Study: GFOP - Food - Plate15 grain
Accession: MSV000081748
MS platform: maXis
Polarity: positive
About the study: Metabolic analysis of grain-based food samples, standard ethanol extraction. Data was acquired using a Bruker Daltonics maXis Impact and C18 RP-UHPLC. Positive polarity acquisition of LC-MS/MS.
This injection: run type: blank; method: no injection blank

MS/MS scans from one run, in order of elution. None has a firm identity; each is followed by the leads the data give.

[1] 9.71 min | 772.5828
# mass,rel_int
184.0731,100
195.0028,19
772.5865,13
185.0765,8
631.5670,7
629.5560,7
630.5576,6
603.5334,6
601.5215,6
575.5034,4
Ion formula probably C43H83NO8P+. Estimated probability 0.67.
Assigned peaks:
- 575.5034 C37H67O4+ loss of C6H16NO4P
- 603.5334 C39H71O4+ loss of C4H12NO4P
- 630.5576 C37H77NO4P+ loss of C6H6O4
- 631.5670 C41H75O4+ loss of C2H8NO4P
- 772.5865 precursor

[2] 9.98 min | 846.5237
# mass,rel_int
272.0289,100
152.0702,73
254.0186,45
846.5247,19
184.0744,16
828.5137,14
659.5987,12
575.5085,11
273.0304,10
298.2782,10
Ion formula probably C45H78NNaO10P+. Another ion of the same compound would help confirm this. Estimated probability 0.56.
Assigned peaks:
- 152.0702 C8H10NO2+
- 254.0186 C8H10NNaO5P+
- 272.0289 C8H12NNaO6P+
- 575.5085 C40H65NO+•
- 828.5137 C45H76NNaO9P+ loss of H2O
- 846.5247 precursor

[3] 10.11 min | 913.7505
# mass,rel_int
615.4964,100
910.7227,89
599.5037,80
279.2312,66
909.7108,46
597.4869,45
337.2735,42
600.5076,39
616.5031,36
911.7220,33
Ion C57H101O8+, likely [M+H]+ of C57H100O8; structure open. Estimated probability 0.91.
Assigned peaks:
- 279.2312 C18H31O2+
- 337.2735 C21H37O3+
- 597.4869 C39H65O4+
- 599.5037 C39H67O4+
- 615.4964 C39H67O5+
- 616.5031 C39H68O5+•
